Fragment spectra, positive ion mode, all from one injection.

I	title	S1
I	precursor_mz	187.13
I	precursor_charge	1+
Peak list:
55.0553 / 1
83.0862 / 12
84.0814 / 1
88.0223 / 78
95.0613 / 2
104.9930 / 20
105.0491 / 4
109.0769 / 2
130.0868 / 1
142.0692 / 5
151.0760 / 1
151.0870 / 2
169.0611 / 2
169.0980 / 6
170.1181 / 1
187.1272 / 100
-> No confident formula. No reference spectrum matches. Retention 8.2 min.

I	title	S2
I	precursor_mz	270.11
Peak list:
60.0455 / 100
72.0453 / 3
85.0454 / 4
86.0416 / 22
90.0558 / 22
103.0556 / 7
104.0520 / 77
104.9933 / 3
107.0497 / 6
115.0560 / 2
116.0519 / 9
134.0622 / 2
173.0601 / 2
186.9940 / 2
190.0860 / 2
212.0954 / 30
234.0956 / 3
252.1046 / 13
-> By mass alone: 107.0497 C7H7O+, 90.0558 C3H8NO2+. No confident formula. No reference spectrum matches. Retention 8.0 min.

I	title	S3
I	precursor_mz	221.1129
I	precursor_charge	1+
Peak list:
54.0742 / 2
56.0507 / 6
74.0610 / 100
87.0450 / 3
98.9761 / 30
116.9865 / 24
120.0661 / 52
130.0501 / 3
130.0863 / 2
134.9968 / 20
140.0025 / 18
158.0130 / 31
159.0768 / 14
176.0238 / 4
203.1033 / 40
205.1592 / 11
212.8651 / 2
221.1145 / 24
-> By mass alone: 159.0768 C6H11N2O3+, 120.0661 C4H10NO3+, 74.0610 C3H8NO+. No confident formula. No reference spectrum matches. Retention 10.5 min.

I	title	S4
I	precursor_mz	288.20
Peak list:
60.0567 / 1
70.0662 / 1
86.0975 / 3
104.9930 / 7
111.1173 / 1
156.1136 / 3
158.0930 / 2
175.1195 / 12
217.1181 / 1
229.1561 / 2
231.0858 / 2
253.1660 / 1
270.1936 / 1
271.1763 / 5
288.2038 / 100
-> By mass alone: 86.0975 C5H12N+, 70.0662 C4H8N+. Often a marker: 86.0975 (leucine or isoleucine immonium); isomers are possible. No confident formula. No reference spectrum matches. Retention 10.7 min.

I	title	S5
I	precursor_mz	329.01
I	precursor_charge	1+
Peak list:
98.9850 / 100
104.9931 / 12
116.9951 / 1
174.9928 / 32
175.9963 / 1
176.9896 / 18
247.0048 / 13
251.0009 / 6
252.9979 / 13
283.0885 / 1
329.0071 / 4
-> No confident formula. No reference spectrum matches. Retention 10.9 min.

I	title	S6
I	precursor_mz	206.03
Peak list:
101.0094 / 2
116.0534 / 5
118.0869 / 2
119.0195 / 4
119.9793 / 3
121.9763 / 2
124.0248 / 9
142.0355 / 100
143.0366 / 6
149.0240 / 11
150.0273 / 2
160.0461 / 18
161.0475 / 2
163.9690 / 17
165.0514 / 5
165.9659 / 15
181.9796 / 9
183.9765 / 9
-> No confident formula. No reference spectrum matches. Retention 9.2 min.

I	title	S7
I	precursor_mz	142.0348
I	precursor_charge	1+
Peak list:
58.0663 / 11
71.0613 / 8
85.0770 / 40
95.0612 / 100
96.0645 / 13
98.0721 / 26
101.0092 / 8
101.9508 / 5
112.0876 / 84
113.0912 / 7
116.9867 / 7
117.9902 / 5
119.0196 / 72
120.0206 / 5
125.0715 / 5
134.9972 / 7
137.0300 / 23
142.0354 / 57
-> By mass alone: 71.0613 C3H7N2+. No confident formula. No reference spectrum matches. Retention 9.9 min.

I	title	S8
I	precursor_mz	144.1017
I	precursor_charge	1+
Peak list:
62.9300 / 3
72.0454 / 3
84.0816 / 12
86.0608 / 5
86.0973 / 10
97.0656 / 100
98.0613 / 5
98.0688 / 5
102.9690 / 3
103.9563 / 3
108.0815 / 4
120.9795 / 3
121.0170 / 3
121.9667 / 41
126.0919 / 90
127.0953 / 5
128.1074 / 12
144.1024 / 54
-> By mass alone: 128.1074 C7H14NO+, 126.0919 C7H12NO+, 97.0656 C6H9O+, 86.0973 C5H12N+, 84.0816 C5H10N+. No confident formula. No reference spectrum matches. Retention 8.3 min.

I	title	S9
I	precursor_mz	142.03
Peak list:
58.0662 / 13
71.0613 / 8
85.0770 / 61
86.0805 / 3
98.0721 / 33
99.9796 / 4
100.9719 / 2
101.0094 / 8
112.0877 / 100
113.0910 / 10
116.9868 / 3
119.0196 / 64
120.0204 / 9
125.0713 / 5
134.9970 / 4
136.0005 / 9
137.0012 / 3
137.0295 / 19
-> No confident formula. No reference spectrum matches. Retention 11.4 min.

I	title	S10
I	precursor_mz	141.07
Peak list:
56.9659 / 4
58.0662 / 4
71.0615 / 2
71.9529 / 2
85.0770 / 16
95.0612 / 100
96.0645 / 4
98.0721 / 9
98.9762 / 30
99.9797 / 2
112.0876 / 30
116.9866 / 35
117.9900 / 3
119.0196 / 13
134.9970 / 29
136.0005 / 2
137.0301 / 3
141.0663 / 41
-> No confident formula. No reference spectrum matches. Retention 9.9 min.

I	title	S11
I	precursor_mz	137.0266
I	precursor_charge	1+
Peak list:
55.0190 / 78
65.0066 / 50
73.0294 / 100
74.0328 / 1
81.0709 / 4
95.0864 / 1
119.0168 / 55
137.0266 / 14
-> By mass alone: 73.0294 C3H5O2+. No confident formula. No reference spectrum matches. Retention 9.2 min.

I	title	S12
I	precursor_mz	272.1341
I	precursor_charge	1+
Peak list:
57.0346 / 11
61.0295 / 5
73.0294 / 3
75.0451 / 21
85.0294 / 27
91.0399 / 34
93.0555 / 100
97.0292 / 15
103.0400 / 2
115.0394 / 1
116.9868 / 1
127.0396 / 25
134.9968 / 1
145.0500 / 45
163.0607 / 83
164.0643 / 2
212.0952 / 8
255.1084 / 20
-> By mass alone: 127.0396 C6H7O3+, 97.0292 C5H5O2+, 93.0555 C3H9O3+, 91.0399 C3H7O3+, 85.0294 C4H5O2+, 75.0451 C3H7O2+, 61.0295 C2H5O2+. No confident formula. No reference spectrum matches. Retention 9.9 min.

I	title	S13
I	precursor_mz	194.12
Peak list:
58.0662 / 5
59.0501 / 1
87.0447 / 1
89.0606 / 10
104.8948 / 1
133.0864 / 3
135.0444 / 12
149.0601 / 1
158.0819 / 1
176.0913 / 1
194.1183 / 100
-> By mass alone: 89.0606 C4H9O2+, 59.0501 C3H7O+. Often a marker: 89.0606 (polyethylene glycol unit); isomers are possible. No confident formula. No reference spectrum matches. Retention 9.0 min.

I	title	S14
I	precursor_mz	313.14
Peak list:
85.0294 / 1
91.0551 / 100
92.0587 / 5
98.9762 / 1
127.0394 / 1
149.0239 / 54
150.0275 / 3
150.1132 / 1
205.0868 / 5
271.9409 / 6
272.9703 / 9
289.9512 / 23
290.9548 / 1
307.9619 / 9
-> By mass alone: 91.0551 C7H7+. Often a marker: 91.0551 (benzyl or tropylium); isomers are possible. No confident formula. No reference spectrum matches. Retention 9.4 min.

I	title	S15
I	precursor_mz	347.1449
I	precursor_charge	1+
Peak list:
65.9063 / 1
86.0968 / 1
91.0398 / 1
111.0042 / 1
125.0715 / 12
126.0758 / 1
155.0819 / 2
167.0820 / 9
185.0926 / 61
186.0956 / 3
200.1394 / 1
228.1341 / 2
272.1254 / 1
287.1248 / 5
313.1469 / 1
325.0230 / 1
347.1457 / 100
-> By mass alone: 125.0715 C6H9N2O+. No confident formula. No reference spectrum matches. Retention 8.1 min.

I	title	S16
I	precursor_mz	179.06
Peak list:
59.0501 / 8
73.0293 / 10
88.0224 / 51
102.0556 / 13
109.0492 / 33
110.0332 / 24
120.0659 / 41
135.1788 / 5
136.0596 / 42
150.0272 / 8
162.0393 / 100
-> By mass alone: 120.0659 C4H10NO3+, 102.0556 C4H8NO2+, 73.0293 C3H5O2+, 59.0501 C3H7O+. No confident formula. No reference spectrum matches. Retention 11.1 min.

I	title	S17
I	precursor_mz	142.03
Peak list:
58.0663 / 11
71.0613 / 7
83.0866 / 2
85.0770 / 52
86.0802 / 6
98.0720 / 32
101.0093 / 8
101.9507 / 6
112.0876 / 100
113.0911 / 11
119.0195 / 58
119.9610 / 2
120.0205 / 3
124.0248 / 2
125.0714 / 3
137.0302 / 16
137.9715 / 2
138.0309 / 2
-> No confident formula. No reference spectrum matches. Retention 7.9 min.

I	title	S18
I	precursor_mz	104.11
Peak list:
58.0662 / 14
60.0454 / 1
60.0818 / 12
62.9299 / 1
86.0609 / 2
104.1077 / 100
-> By mass alone: 60.0818 C3H10N+, 58.0662 C3H8N+. No confident formula. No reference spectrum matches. Retention 8.1 min.

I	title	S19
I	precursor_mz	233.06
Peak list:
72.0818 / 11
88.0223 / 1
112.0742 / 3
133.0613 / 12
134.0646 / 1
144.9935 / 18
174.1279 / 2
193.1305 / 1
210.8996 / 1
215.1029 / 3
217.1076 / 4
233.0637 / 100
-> By mass alone: 72.0818 C4H10N+. No confident formula. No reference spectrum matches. Retention 10.2 min.

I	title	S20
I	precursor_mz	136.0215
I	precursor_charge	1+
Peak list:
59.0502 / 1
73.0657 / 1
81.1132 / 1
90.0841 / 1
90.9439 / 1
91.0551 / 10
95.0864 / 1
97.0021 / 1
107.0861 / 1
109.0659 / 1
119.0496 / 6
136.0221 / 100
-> No confident formula. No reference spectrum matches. Retention 10.1 min.

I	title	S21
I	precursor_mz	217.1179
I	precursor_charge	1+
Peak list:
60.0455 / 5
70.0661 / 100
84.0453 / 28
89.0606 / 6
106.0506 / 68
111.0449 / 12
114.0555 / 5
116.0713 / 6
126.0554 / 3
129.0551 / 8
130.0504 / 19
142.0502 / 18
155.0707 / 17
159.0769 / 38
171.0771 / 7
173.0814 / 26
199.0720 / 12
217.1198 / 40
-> By mass alone: 171.0771 C7H11N2O3+, 159.0769 C6H11N2O3+, 142.0502 C6H8NO3+, 130.0504 C5H8NO3+, 129.0551 C6H9O3+, 116.0713 C5H10NO2+, 114.0555 C5H8NO2+, 111.0449 C6H7O2+, 106.0506 C3H8NO3+, 89.0606 C4H9O2+, 84.0453 C4H6NO+, 70.0661 C4H8N+. Often a marker: 84.0453 (glutamate or glutamine fragment), 70.0661 (proline immonium); isomers are possible. No confident formula. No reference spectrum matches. Retention 10.4 min.

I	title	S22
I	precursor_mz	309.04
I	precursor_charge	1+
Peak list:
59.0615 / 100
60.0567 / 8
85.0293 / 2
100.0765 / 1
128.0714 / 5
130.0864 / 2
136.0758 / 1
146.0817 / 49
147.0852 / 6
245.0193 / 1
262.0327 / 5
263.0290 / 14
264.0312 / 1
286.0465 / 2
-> By mass alone: 146.0817 C6H12NO3+, 128.0714 C6H10NO2+. No confident formula. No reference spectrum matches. Retention 10.0 min.

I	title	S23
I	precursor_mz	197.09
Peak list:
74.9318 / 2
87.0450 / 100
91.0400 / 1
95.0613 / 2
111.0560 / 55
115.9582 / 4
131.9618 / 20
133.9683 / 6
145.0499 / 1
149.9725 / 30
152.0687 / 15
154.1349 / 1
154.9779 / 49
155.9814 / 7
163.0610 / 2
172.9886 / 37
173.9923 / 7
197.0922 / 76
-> By mass alone: 87.0450 C4H7O2+. No confident formula. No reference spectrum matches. Retention 10.6 min.

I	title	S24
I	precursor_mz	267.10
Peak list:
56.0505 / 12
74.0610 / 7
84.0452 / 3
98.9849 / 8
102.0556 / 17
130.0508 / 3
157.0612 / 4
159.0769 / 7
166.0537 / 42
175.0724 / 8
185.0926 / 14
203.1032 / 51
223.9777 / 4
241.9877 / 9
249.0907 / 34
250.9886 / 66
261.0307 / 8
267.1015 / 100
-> By mass alone: 159.0769 C6H11N2O3+, 102.0556 C4H8NO2+, 74.0610 C3H8NO+, 56.0505 C3H6N+. No confident formula. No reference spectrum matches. Retention 10.5 min.

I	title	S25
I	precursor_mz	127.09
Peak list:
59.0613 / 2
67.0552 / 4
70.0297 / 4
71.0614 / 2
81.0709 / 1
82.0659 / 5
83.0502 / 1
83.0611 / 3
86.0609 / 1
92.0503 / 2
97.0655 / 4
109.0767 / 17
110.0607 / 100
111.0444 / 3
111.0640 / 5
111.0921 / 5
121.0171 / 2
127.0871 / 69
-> No confident formula. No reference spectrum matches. Retention 8.3 min.

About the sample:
Sample origin: Avena barbata
MS platform: Q Exactive
Preparation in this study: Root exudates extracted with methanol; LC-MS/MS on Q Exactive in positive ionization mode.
Sample: extract: methanol; method: positive mode, MS/MS, Q Exactive; material: root exudate; time: 3 weeks; setting: hydroponic culture
Data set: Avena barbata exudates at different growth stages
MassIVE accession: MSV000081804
